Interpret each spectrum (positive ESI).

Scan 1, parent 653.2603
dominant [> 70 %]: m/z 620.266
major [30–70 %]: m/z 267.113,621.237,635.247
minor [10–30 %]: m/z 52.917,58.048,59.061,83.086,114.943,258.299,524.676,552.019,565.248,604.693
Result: Tentative composition C36H37N4O8+. Energy setting: 27.5.

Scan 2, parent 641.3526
dominant [> 70 %]: m/z 67.055 [C5H7+],81.034 [C5H5O+]
major [30–70 %]: m/z 71.050 [C4H7O+],79.055 [C6H7+],81.070 [C6H9+],91.055 [C7H7+],93.070 [C7H9+],109.101 [C8H13+],119.086 [C9H11+],193.122 [C12H17O2+],211.133 [C12H19O3+],641.348 [C33H53O12+ (precursor)]
minor [10–30 %]: m/z 55.055 [C4H7+],69.034 [C4H5O+],83.050 [C5H7O+],83.086 [C6H11+],85.029 [C4H5O2+],95.050 [C6H7O+],95.086 [C7H11+],97.029 [C5H5O2+],105.070 [C8H9+],107.086 [C8H11+],109.029 [C6H5O2+],111.044 [C6H7O2+],121.101 [C9H13+],131.086 [C10H11+],133.101 [C10H13+],135.117 [C10H15+],137.096 [C9H13O+],147.116 [C11H15+],173.117 [C9H17O3+],175.112 [C12H15O+],267.159 [C15H23O4+],421.258 [C24H37O6+],439.268 [C24H39O7+],447.274 [C26H39O6+ loss of C7H14O6]
Result: Tentative composition C33H53O12+. Energy setting: 27.5.

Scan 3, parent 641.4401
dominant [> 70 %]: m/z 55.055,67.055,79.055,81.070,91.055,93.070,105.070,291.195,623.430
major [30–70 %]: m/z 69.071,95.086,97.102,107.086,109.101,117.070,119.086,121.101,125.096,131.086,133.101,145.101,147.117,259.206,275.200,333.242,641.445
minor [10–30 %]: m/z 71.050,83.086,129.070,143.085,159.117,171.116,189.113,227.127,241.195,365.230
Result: Neutral losses: H2O to 623.430. Fragments with one fitting formula: 171.116 C13H15+, 159.117 C12H15+, 147.117 C11H15+, 145.101 C11H13+, 143.085 C11H11+, 133.101 C10H13+, 131.086 C10H11+, 129.070 C10H9+, 125.096 C8H13O+, 121.101 C9H13+, 119.086 C9H11+, 117.070 C9H9+, 109.101 C8H13+, 107.086 C8H11+, 105.070 C8H9+, 97.102 C7H13+, 95.086 C7H11+, 93.070 C7H9+, 91.055 C7H7+, 83.086 C6H11+, 81.070 C6H9+, 79.055 C6H7+. No formula scored well. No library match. Energy setting: 27.5.

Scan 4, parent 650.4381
dominant [> 70 %]: m/z 184.073 [C5H15NO4P+]
major [30–70 %]: m/z 86.097 [C5H12N+]
minor [10–30 %]: m/z 125.000 [C2H6O4P+]
trace [≤ 10 %]: m/z 60.082 [C3H10N+],71.074,98.984,104.107,650.439 [C33H65NO9P+ (precursor)]
Result: Probably PC 25:1;O, C33H65NO9P, as [M]+. Energy setting: 27.5.

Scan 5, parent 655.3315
dominant [> 70 %]: m/z 81.034 [C5H5O+]
major [30–70 %]: m/z 55.055 [C4H7+],67.055 [C5H7+],69.034 [C4H5O+],79.055 [C6H7+],81.070 [C6H9+],91.055 [C7H7+],93.070 [C7H9+],95.050 [C6H7O+],97.029 [C5H5O2+],193.122 [C12H17O2+],211.133 [C12H19O3+]
minor [10–30 %]: m/z 55.019 [C3H3O+],57.034 [C3H5O+],69.071 [C5H9+],71.050 [C4H7O+],83.050 [C5H7O+],83.086 [C6H11+],85.029 [C4H5O2+],95.086 [C7H11+],97.102 [C7H13+],105.070 [C8H9+],107.049 [C7H7O+],107.086 [C8H11+],109.029 [C6H5O2+],109.101 [C8H13+],111.044 [C6H7O2+],119.086 [C9H11+],121.101 [C9H13+],131.086 [C10H11+],133.101 [C10H13+],147.117 [C11H15+],157.101 [C12H13+],227.127 [C12H19O4+],267.158 [C15H23O4+],655.330 [C33H51O13+ (precursor)]
Result: Tentative composition C33H51O13+. Energy setting: 27.5.

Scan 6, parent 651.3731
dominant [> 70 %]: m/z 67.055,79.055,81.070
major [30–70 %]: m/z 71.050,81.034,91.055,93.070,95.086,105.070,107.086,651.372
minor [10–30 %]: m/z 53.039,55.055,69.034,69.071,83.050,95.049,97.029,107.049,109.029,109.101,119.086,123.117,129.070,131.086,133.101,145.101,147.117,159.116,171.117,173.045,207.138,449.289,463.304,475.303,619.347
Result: Neutral losses: CH4O to 619.347. Fragments with one fitting formula: 171.117 C13H15+, 159.116 C12H15+, 147.117 C11H15+, 145.101 C11H13+, 133.101 C10H13+, 131.086 C10H11+, 129.070 C10H9+, 123.117 C9H15+, 119.086 C9H11+, 109.101 C8H13+, 109.029 C6H5O2+, 107.086 C8H11+, 107.049 C7H7O+, 105.070 C8H9+, 97.029 C5H5O2+, 95.086 C7H11+, 95.049 C6H7O+, 93.070 C7H9+, 91.055 C7H7+, 81.070 C6H9+, 79.055 C6H7+. No formula scored well. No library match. Energy setting: 27.5.

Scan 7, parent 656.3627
dominant [> 70 %]: m/z 459.274 [C27H39O6+ loss of C6H15NO6]
major [30–70 %]: m/z 97.102 [C7H13+],117.070 [C9H9+],215.143 [C15H19O+],441.263
minor [10–30 %]: m/z 55.055 [C4H7+],67.055 [C5H7+],79.055 [C6H7+],81.070 [C6H9+],83.086 [C6H11+],91.055 [C7H7+],93.070 [C7H9+],103.055 [C8H7+],105.070 [C8H9+],107.086 [C8H11+],119.086 [C9H11+],125.096 [C8H13O+],129.070 [C10H9+],131.085 [C10H11+],189.112 [C9H17O4+],197.132 [C15H17+],227.127 [C12H19O4+],367.226,477.283 [C27H41O7+ loss of C6H13NO5]
trace [≤ 10 %]: m/z 69.071 [C5H9+],81.034 [C5H5O+],95.086 [C7H11+],115.054 [C9H7+],133.065 [C9H9O+],135.080 [C9H11O+],143.086 [C11H11+],145.064 [C10H9O+],145.101 [C11H13+],155.085 [C12H11+],187.148 [C14H19+],385.236 [C24H33O4+]
Result: Likely formula C33H50O12 ([M+NH4]+, ion C33H54NO12+). Energy setting: 27.5.

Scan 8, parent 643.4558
dominant [> 70 %]: m/z 291.195 [C18H27O3+]
major [30–70 %]: m/z 67.055 [C5H7+],79.055 [C6H7+],81.070 [C6H9+],91.055 [C7H7+],93.070 [C7H9+],95.050 [C6H7O+],95.086 [C7H11+],107.086 [C8H11+],109.065 [C7H9O+],135.080 [C9H11O+],273.184 [C18H25O2+],335.258 [C21H35O3+],625.445 [C39H61O6+ loss of H2O]
minor [10–30 %]: m/z 55.055 [C4H7+],57.034 [C3H5O+],69.071 [C5H9+],85.065 [C5H9O+],105.070 [C8H9+],109.101 [C8H13+],113.060 [C6H9O2+],117.070 [C9H9+],119.086 [C9H11+],121.101 [C9H13+],131.085 [C10H11+],133.101 [C10H13+],135.117 [C10H15+],145.101 [C11H13+],217.159 [C15H21O+],365.231
trace [≤ 10 %]: m/z 55.019 [C3H3O+],83.086 [C6H11+],107.049 [C7H7O+],129.070 [C10H9+],143.085 [C11H11+],157.101 [C12H13+]
Result: Tentative composition C39H63O7+. Energy setting: 27.5.

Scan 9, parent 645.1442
dominant [> 70 %]: m/z 303.050 [C15H11O7+],483.092 [C24H19O11+ loss of C6H10O5]
minor [10–30 %]: m/z 137.023 [C7H5O3+],139.039 [C7H7O3+],423.071 [C22H15O9+]
trace [≤ 10 %]: m/z 61.029 [C2H5O2+],73.029,85.029 [C4H5O2+],91.039 [C3H7O3+],93.034,97.029 [C5H5O2+],111.044 [C6H7O2+],153.018,163.039,165.018,181.050,229.049 [C13H9O4+],257.045,329.028,329.066 [C17H13O7+],347.039,355.045 [C18H11O8+],373.055,377.066,465.081 [C24H17O10+ loss of C6H12O6],484.097
Result: Likely formula C30H28O16 ([M+H]+, ion C30H29O16+). Energy setting: 27.5.

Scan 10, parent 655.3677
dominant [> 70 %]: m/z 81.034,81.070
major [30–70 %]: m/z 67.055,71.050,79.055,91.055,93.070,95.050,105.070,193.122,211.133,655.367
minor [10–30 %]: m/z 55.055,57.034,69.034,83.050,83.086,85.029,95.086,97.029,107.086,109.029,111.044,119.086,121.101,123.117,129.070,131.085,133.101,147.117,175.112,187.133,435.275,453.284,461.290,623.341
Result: Neutral losses: CH4O to 623.341. Fragments with one fitting formula: 147.117 C11H15+, 133.101 C10H13+, 131.085 C10H11+, 129.070 C10H9+, 123.117 C9H15+, 121.101 C9H13+, 119.086 C9H11+, 111.044 C6H7O2+, 109.029 C6H5O2+, 107.086 C8H11+, 105.070 C8H9+, 97.029 C5H5O2+, 95.086 C7H11+, 95.050 C6H7O+, 93.070 C7H9+, 91.055 C7H7+, 85.029 C4H5O2+, 83.086 C6H11+, 83.050 C5H7O+, 81.070 C6H9+, 81.034 C5H5O+, 79.055 C6H7+. No formula scored well. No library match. Energy setting: 27.5.

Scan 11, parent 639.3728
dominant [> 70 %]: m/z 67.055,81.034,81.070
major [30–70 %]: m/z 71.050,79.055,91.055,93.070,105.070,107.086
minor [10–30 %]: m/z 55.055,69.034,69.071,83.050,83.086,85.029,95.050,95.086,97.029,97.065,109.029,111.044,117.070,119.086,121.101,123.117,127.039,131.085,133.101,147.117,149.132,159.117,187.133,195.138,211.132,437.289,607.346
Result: Fragments with one fitting formula: 159.117 C12H15+, 149.132 C11H17+, 147.117 C11H15+, 133.101 C10H13+, 131.085 C10H11+, 127.039 C6H7O3+, 123.117 C9H15+, 121.101 C9H13+, 119.086 C9H11+, 117.070 C9H9+, 111.044 C6H7O2+, 109.029 C6H5O2+, 107.086 C8H11+, 105.070 C8H9+, 97.065 C6H9O+, 97.029 C5H5O2+, 95.086 C7H11+, 95.050 C6H7O+, 93.070 C7H9+, 91.055 C7H7+, 85.029 C4H5O2+, 83.086 C6H11+, 83.050 C5H7O+, 81.070 C6H9+, 81.034 C5H5O+, 79.055 C6H7+. No formula scored well. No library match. Energy setting: 27.5.

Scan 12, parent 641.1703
dominant [> 70 %]: m/z 333.060 [C16H13O8+]
minor [10–30 %]: m/z 71.050 [C4H7O+],85.029 [C4H5O2+]
trace [≤ 10 %]: m/z 129.055,153.018 [C7H5O4+],217.049,219.028,245.044,273.039,289.034,301.034 [C15H9O7+],317.065 [C16H13O7+],318.036
Result: [M+H]+ of C28H32O17; probably laricitrin 3-O-rutinoside, COc1cc(-c2oc3cc(O)cc(O)c3c(=O)c2OC2OC(COC3OC(C)C(O)C(O)C3O)C(O)C(O)C2O)cc(O)c1O or a near isomer. Energy setting: 27.5.

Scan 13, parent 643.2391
dominant [> 70 %]: m/z 583.218 [C32H31N4O7+ loss of C2H4O2]
major [30–70 %]: m/z 441.192,555.223 [C31H31N4O6+ loss of C3H4O3],643.239 [C34H35N4O9+ (precursor)]
minor [10–30 %]: m/z 425.162,439.136 [C22H21N3O7+•],453.152 [C23H23N3O7+•],467.171,468.178,469.188 [C27H25N4O4+ loss of C7H10O5],481.146,496.172 [C25H26N3O8+ loss of C9H9NO],584.221,615.244 [C33H35N4O8+ loss of CO]
trace [≤ 10 %]: m/z 397.131,410.136,411.145,412.153,413.160,423.153,424.154,426.169,427.177,438.130,440.191,442.198,452.143,454.158,482.154 [C24H24N3O8+ loss of C10H11NO],497.178,509.182,514.224,527.236,556.227,587.251,611.215
Result: Likely formula C34H34N4O9 ([M+H]+, ion C34H35N4O9+). Energy setting: 27.5.

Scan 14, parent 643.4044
dominant [> 70 %]: m/z 167.070 [C9H11O3+]
trace [≤ 10 %]: m/z 67.055,69.071,81.070 [C6H9+],83.086,85.065 [C5H9O+],93.070 [C7H9+],95.086 [C7H11+],107.086,109.101,121.065,135.117,139.075 [C8H11O2+],149.060 [C9H9O2+],151.075,168.074,297.278 [C19H37O2+],427.322,445.331 [C28H45O4+ loss of C6H14O7],463.342 [C28H47O5+ loss of C6H12O6]
Result: Likely formula C34H58O11 ([M+H]+, ion C34H59O11+). Energy setting: 27.5.

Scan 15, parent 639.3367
dominant [> 70 %]: m/z 81.034 [C5H5O+],211.133 [C12H19O3+]
major [30–70 %]: m/z 81.071 [C6H9+],91.055 [C7H7+],95.050 [C6H7O+],193.122 [C12H17O2+],639.337 [C33H51O12+ (precursor)]
minor [10–30 %]: m/z 55.055 [C4H7+],57.034 [C3H5O+],67.055 [C5H7+],69.034 [C4H5O+],79.055 [C6H7+],83.050 [C5H7O+],83.086 [C6H11+],85.029 [C4H5O2+],93.070 [C7H9+],95.086 [C7H11+],97.029 [C5H5O2+],105.070 [C8H9+],109.029 [C6H5O2+],111.044 [C6H7O2+],111.081 [C7H11O+],119.086 [C9H11+],121.101 [C9H13+],129.070 [C10H9+],131.085 [C10H11+],133.101 [C10H13+],147.117 [C11H15+],157.101 [C12H13+],175.112 [C12H15O+],267.159 [C15H23O4+],285.170 [C15H25O5+],477.285 [C27H41O7+ loss of C6H10O5],495.295 [C27H43O8+ loss of C6H8O4],621.327 [C33H49O11+ loss of H2O]
trace [≤ 10 %]: m/z 107.086 [C8H11+]
Result: Tentative composition C33H51O12+. Energy setting: 27.5.

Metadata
Species named by the depositors: Kadsura longipedunculata
Instrument: Q Exactive
Data set: Reference metabolome of Kadsura longipedunculata, several tissues, redundant spectra removed
